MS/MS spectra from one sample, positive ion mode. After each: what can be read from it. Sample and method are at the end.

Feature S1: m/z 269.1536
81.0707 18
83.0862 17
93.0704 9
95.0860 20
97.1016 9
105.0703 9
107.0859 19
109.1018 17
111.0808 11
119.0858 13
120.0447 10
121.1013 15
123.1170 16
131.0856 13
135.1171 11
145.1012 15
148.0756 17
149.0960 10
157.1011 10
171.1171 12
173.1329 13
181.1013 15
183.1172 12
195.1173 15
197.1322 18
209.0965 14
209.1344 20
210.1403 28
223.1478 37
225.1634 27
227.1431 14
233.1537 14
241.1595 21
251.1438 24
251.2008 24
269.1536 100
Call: Ion formula C18H21O2+; adduct and structure open. Estimated probability 1.00. Retention time: 10.0 min.
Peaks: 269.1536 precursor | 251.1438 C18H19O+ loss of H2O | 241.1595 C17H21O+ loss of CO | 227.1431 C16H19O+ loss of C2H2O | 210.1403 C16H18+• | 209.0965 C15H13O+ loss of C3H8O | 197.1322 C15H17+ loss of C3H4O2 | 195.1173 C15H15+ loss of C3H6O2 | 183.1172 C14H15+ loss of C4H6O2 | 181.1013 C14H13+ loss of C4H8O2 | 173.1329 C13H17+ loss of C5H4O2 | 171.1171 C13H15+ loss of C5H6O2 | 157.1011 C12H13+ | 149.0960 C10H13O+ | 145.1012 C11H13+ | 135.1171 C10H15+ | 131.0856 C10H11+ | 123.1170 C9H15+ | 121.1013 C9H13+ | 119.0858 C9H11+ | 111.0808 C7H11O+ | 109.1018 C8H13+ | 107.0859 C8H11+ | 105.0703 C8H9+ | 97.1016 C7H13+ | 95.0860 C7H11+ | 93.0704 C7H9+ | 83.0862 C6H11+ | 81.0707 C6H9+

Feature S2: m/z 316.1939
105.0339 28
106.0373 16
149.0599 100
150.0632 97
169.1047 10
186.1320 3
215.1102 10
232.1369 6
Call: Ion formula C16H30NO3S+; adduct and structure open. A better scan would help confirm this. Estimated probability 0.94. Retention time: 9.9 min.
Peaks: 232.1369 C11H22NO2S+ loss of C5H8O | 215.1102 C11H19O2S+ | 169.1047 C10H17S+ | 149.0599 C9H9O2+ | 105.0339 C7H5O+

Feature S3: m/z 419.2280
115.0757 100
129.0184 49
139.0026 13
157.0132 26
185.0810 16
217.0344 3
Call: Tentatively CCCCOC(=O)COC(=O)CC(O)(CC(=O)OCCCC)C(=O)OCCCC or a related isomer (C20H34O9, [M+H]+). Estimated probability 0.51. Retention time: 9.9 min.
Peaks: 185.0810 C9H13O4+ | 157.0132 C6H5O5+ | 129.0184 C5H5O4+ | 115.0757 C6H11O2+

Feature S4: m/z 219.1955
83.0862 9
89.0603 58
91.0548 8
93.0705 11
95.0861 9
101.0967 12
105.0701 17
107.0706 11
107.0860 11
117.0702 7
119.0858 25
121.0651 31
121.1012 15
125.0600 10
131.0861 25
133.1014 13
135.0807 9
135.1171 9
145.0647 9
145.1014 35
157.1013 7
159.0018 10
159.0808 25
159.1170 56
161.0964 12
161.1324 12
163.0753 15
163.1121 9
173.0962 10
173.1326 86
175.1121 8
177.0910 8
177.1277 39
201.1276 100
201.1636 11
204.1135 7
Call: Ion formula C12H27O3+; adduct and structure open. A better scan would help confirm this. Much of the strong signal is not assigned to this ion. Retention time: 9.9 min.

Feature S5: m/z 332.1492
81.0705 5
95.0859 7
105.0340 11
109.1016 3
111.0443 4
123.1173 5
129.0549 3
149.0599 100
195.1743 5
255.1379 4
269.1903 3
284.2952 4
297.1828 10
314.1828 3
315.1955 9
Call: Likely Diethylene glycol dibenzoate, O=C(OCCOCCOC(=O)c1ccccc1)c1ccccc1 (C18H18O5, [M+NH4]+). Estimated probability 0.83. Retention time: 9.9 min.
Peaks: 149.0599 C9H9O2+ (piece *CCOC(=O)c1ccccc1) | 123.1173 C9H15+ | 111.0443 C6H7O2+ | 105.0340 C7H5O+ benzoyl | 95.0859 C7H11+ | 81.0705 C6H9+
Structure candidates for C18H18O5 [M+NH4]+, most likely first: Diethylene glycol dibenzoate, O=C(OCCOCCOC(=O)c1ccccc1)c1ccccc1: 0.83 | 1-(1-benzoyloxyethoxy)ethyl benzoate, CC(OC(=O)c1ccccc1)OC(C)OC(=O)c1ccccc1: 0.04 | something else: 0.13

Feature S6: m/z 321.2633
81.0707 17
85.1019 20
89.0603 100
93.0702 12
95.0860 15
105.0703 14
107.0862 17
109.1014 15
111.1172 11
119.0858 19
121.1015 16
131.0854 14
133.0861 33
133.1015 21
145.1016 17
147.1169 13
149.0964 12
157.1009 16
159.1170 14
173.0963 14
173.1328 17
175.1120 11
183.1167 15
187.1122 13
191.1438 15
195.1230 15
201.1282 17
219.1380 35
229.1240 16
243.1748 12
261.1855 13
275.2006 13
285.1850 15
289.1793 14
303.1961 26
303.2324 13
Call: Tentatively 2-[2-[2-(2-nonoxyethoxy)ethoxy]ethoxy]ethanol, CCCCCCCCCOCCOCCOCCOCCO or a related isomer (C17H36O5, [M+H]+). Likely class: Organooxygen compounds. Estimated probability 0.50. Retention time: 10.0 min.
Peaks: 195.1230 C8H19O5+ | 173.1328 C13H17+ | 159.1170 C12H15+ | 149.0964 C10H13O+ | 147.1169 C11H15+ | 145.1016 C11H13+ | 133.1015 C10H13+ | 131.0854 C10H11+ | 121.1015 C9H13+ | 119.0858 C9H11+ | 111.1172 C8H15+ | 109.1014 C8H13+ | 107.0862 C8H11+ | 105.0703 C8H9+ | 95.0860 C7H11+ | 93.0702 C7H9+ | 85.1019 C6H13+ | 81.0707 C6H9+
Structure candidates for C17H36O5 [M+H]+, most likely first: 2-[2-[2-(2-nonoxyethoxy)ethoxy]ethoxy]ethanol, CCCCCCCCCOCCOCCOCCOCCO: 0.27 | something else: 0.73

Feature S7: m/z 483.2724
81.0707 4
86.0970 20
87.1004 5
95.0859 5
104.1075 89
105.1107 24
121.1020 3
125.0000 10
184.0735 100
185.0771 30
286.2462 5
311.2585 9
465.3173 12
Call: By mass alone: 104.1075 C5H14NO+, 95.0859 C7H11+, 86.0970 C5H12N+. No formula scored well. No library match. Retention time: 10.0 min.

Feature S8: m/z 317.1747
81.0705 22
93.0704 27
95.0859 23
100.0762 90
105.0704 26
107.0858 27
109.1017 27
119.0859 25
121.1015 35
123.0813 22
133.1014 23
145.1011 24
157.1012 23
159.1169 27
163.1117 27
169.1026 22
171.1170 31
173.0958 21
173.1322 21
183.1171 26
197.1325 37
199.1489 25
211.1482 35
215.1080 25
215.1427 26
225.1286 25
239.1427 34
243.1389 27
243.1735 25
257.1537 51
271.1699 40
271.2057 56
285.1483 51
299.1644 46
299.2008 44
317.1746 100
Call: Ion formula C19H25O4+; adduct and structure open. Estimated probability 1.00. Retention time: 9.9 min.
Peaks: 317.1746 precursor | 299.1644 C19H23O3+ loss of H2O | 271.1699 C18H23O2+ loss of CH2O2 | 257.1537 C17H21O2+ loss of C2H4O2 | 243.1389 C16H19O2+ loss of C3H6O2 | 225.1286 C16H17O+ loss of C3H8O3 | 215.1080 C14H15O2+ | 211.1482 C16H19+ | 199.1489 C15H19+ | 197.1325 C15H17+ | 183.1171 C14H15+ | 173.1322 C13H17+ | 171.1170 C13H15+ | 169.1026 C13H13+ | 163.1117 C11H15O+ | 159.1169 C12H15+ | 157.1012 C12H13+ | 145.1011 C11H13+ | 133.1014 C10H13+ | 123.0813 C8H11O+ | 121.1015 C9H13+ | 119.0859 C9H11+ | 109.1017 C8H13+ | 107.0858 C8H11+ | 105.0704 C8H9+ | 95.0859 C7H11+ | 93.0704 C7H9+ | 81.0705 C6H9+

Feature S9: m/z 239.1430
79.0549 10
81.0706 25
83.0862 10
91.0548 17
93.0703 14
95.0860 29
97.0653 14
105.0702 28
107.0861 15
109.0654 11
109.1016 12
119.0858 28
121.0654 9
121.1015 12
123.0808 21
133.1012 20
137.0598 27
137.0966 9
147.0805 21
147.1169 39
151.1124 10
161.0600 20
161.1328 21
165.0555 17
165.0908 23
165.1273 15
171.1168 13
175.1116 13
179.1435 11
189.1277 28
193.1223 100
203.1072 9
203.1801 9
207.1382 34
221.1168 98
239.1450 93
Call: Best ion formula, uncertain: C17H19O+. A better scan would help confirm this. Estimated probability 0.87. Retention time: 9.9 min.
Peaks: 239.1450 precursor | 189.1277 C13H17O+ loss of C4H2 | 175.1116 C12H15O+ loss of C5H4 | 171.1168 C13H15+ loss of C4H4O | 151.1124 C10H15O+ loss of C7H4 | 147.1169 C11H15+ loss of C6H4O | 147.0805 C10H11O+ loss of C7H8 | 137.0966 C9H13O+ | 133.1012 C10H13+ | 123.0808 C8H11O+ | 121.1015 C9H13+ | 121.0654 C8H9O+ | 119.0858 C9H11+ | 109.1016 C8H13+ | 109.0654 C7H9O+ | 107.0861 C8H11+ | 105.0702 C8H9+ | 97.0653 C6H9O+ | 95.0860 C7H11+ | 93.0703 C7H9+ | 91.0548 C7H7+ | 83.0862 C6H11+ | 81.0706 C6H9+ | 79.0549 C6H7+

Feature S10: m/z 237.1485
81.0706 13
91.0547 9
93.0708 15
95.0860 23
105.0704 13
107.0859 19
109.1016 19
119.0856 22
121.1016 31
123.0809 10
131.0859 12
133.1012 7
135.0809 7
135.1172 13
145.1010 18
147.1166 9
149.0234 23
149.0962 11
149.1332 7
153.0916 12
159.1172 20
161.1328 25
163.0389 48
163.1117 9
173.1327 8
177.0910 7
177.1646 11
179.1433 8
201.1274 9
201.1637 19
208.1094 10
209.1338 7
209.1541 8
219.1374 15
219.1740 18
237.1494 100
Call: Ion formula C14H21O3+; adduct and structure open. Estimated probability 1.00. Retention time: 10.0 min.
Peaks: 237.1494 precursor | 209.1541 C13H21O2+ loss of CO | 208.1094 C12H16O3+• | 201.1274 C14H17O+ loss of 2 H2O | 179.1433 C12H19O+ loss of C2H2O2 | 177.0910 C11H13O2+ loss of C3H8O | 173.1327 C13H17+ loss of CH2O2 + H2O | 163.1117 C11H15O+ loss of C3H6O2 | 161.1328 C12H17+ loss of C2H4O3 | 159.1172 C12H15+ loss of C2H6O3 | 153.0916 C9H13O2+ loss of C5H8O | 149.1332 C11H17+ loss of C3H4O3 | 149.0962 C10H13O+ loss of C4H8O2 | 147.1166 C11H15+ loss of C3H6O3 | 145.1010 C11H13+ loss of C3H8O3 | 135.1172 C10H15+ | 135.0809 C9H11O+ | 133.1012 C10H13+ | 131.0859 C10H11+ | 123.0809 C8H11O+ | 121.1016 C9H13+ | 119.0856 C9H11+ | 109.1016 C8H13+ | 107.0859 C8H11+ | 105.0704 C8H9+ | 95.0860 C7H11+ | 93.0708 C7H9+ | 91.0547 C7H7+ | 81.0706 C6H9+

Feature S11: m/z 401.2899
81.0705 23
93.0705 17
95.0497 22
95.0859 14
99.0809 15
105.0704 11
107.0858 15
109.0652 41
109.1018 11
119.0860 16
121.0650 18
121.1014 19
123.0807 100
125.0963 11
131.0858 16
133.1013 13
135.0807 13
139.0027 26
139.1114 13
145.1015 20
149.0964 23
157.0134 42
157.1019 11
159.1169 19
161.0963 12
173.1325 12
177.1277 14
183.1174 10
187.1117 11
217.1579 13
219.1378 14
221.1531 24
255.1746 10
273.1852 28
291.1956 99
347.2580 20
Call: By mass alone: 173.1325 C13H17+, 161.0963 C11H13O+, 159.1169 C12H15+, 157.1019 C12H13+, 149.0964 C10H13O+, 145.1015 C11H13+, 135.0807 C9H11O+, 133.1013 C10H13+, 131.0858 C10H11+, 125.0963 C8H13O+, 123.0807 C8H11O+, 121.1014 C9H13+, 121.0650 C8H9O+, 119.0860 C9H11+, 109.1018 C8H13+, 109.0652 C7H9O+, 107.0858 C8H11+, 105.0704 C8H9+, 99.0809 C6H11O+, 95.0859 C7H11+, 95.0497 C6H7O+, 93.0705 C7H9+, 81.0705 C6H9+. No formula scored well. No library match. Retention time: 9.9 min.

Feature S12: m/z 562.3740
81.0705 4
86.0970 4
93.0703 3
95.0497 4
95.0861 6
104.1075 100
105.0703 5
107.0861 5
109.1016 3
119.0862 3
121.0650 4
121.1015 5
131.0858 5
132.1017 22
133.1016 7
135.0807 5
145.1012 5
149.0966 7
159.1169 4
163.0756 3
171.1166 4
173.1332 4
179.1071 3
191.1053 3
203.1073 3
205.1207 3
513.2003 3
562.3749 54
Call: Tentatively LDGCC 22:6, CCC=CCC=CCC=CCC=CCC=CCC=CCCC(=O)OCC(O)COC(OCC[N+](C)(C)C)C(=O)[O-] or a related isomer (C32H51NO7, [M+H]+). Estimated probability 0.62. Retention time: 10.0 min.
Peaks: 562.3749 precursor | 149.0966 C10H13O+ | 145.1012 C11H13+ | 135.0807 C9H11O+ | 133.1016 C10H13+ | 132.1017 C6H14NO2+ | 131.0858 C10H11+ | 121.1015 C9H13+ | 121.0650 C8H9O+ | 107.0861 C8H11+ | 105.0703 C8H9+ | 104.1075 C5H14NO+ | 95.0861 C7H11+ | 95.0497 C6H7O+ | 86.0970 C5H12N+
Structure candidates for C32H51NO7 [M+H]+, most likely first: LDGCC 22:6, CCC=CCC=CCC=CCC=CCC=CCC=CCCC(=O)OCC(O)COC(OCC[N+](C)(C)C)C(=O)[O-]: 0.62 | CCC=CCC=CCC=CCC=CCC=CCC=CCCC(=O)OC(CO)COC(OCC[N+](C)(C)C)C(=O)[O-] (in silico): 0.03 | something else: 0.35

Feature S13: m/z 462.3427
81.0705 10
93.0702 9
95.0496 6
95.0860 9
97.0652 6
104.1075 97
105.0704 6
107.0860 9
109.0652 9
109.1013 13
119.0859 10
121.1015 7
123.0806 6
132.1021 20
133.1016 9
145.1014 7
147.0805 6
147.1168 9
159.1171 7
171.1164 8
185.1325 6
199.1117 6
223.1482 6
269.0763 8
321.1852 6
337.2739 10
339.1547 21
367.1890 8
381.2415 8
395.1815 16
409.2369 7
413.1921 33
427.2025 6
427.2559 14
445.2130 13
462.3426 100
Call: [M+H]+ of C24H47NO7; probably LDGCC 14:0, CCCCCCCCCCCCCC(=O)OCC(O)COC(OCC[N+](C)(C)C)C(=O)[O-] or a near isomer. A better scan would help confirm this. Estimated probability 0.77. Retention time: 9.9 min.
Peaks: 462.3426 precursor | 337.2739 C21H37O3+ | 223.1482 C17H19+ | 199.1117 C14H15O+ | 185.1325 C14H17+ | 159.1171 C12H15+ | 147.1168 C11H15+ | 147.0805 C10H11O+ | 145.1014 C11H13+ | 133.1016 C10H13+ | 132.1021 C6H14NO2+ | 123.0806 C8H11O+ | 121.1015 C9H13+ | 119.0859 C9H11+ | 109.1013 C8H13+ | 109.0652 C7H9O+ | 107.0860 C8H11+ | 105.0704 C8H9+ | 104.1075 C5H14NO+ | 97.0652 C6H9O+ | 95.0860 C7H11+ | 95.0496 C6H7O+ | 93.0702 C7H9+ | 81.0705 C6H9+
Structure candidates for C24H47NO7 [M+H]+, most likely first: LDGCC 14:0, CCCCCCCCCCCCCC(=O)OCC(O)COC(OCC[N+](C)(C)C)C(=O)[O-]: 0.27 | something else: 0.73

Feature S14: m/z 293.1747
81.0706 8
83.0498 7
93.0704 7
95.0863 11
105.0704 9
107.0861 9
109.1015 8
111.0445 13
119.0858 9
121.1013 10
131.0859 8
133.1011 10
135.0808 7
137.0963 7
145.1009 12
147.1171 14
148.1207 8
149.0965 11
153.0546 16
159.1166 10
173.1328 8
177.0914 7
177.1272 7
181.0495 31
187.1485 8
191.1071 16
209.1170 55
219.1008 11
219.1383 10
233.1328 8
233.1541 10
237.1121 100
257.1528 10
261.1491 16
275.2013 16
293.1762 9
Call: Ion C17H25O4+, likely [M+H]+ of C17H24O4; structure open. Estimated probability 0.85. Retention time: 10.1 min.
Peaks: 293.1762 precursor | 261.1491 C16H21O3+ loss of CH4O | 237.1121 C13H17O4+ loss of C4H8 | 233.1541 C15H21O2+ loss of C2H4O2 | 219.1383 C14H19O2+ loss of C3H6O2 | 209.1170 C12H17O3+ loss of C5H8O | 191.1071 C12H15O2+ | 187.1485 C14H19+ | 181.0495 C9H9O4+ | 177.1272 C12H17O+ | 177.0914 C11H13O2+ | 173.1328 C13H17+ | 159.1166 C12H15+ | 153.0546 C8H9O3+ | 149.0965 C10H13O+ | 147.1171 C11H15+ | 145.1009 C11H13+ | 137.0963 C9H13O+ | 135.0808 C9H11O+ | 133.1011 C10H13+ | 131.0859 C10H11+ | 121.1013 C9H13+ | 119.0858 C9H11+ | 111.0445 C6H7O2+ | 109.1015 C8H13+ | 107.0861 C8H11+ | 105.0704 C8H9+ | 95.0863 C7H11+ | 93.0704 C7H9+ | 83.0498 C5H7O+ | 81.0706 C6H9+

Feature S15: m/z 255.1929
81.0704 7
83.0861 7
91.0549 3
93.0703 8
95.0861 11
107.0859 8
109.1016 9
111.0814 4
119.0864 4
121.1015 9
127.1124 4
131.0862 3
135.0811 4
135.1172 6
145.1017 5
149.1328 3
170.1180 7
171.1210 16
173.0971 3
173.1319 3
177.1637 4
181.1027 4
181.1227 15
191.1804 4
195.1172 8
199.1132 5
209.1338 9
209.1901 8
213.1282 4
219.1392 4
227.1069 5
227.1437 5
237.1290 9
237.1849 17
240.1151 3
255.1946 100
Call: Best ion formula, uncertain: C13H28NaO3+. Another ion of the same compound would help confirm this. Retention time: 10.0 min.

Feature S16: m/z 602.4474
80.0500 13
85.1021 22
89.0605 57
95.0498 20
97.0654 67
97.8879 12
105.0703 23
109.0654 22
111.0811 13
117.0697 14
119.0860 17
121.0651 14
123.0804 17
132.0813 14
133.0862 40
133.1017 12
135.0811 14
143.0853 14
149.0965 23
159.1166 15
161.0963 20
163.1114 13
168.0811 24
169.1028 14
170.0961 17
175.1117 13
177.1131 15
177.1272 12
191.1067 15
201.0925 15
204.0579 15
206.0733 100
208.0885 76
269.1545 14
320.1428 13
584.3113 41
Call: Ion formula C29H64NO11+; adduct and structure open. A better scan would help confirm this. Estimated probability 0.97. Retention time: 10.0 min.
Peaks: 269.1545 C18H21O2+ | 208.0885 C15H12O+• | 201.0925 C13H13O2+ | 191.1067 C12H15O2+ | 177.1272 C12H17O+ | 177.1131 C8H17O4+ | 175.1117 C12H15O+ | 170.0961 C12H12N+ | 169.1028 C13H13+ | 168.0811 C12H10N+ | 163.1114 C11H15O+ | 161.0963 C11H13O+ | 159.1166 C12H15+ | 149.0965 C10H13O+ | 143.0853 C11H11+ | 135.0811 C9H11O+ | 133.1017 C10H13+ | 133.0862 C6H13O3+ | 123.0804 C8H11O+ | 121.0651 C8H9O+ | 119.0860 C9H11+ | 117.0697 C9H9+ | 111.0811 C7H11O+ | 109.0654 C7H9O+ | 105.0703 C8H9+ | 97.0654 C6H9O+ | 95.0498 C6H7O+ | 89.0605 C4H9O2+ | 85.1021 C6H13+

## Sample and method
Source given for the study: environmental samples
MS platform: Q Exactive
Preparation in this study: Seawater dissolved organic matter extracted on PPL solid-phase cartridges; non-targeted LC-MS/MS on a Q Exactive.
Extract: PPL solid-phase extraction
Material: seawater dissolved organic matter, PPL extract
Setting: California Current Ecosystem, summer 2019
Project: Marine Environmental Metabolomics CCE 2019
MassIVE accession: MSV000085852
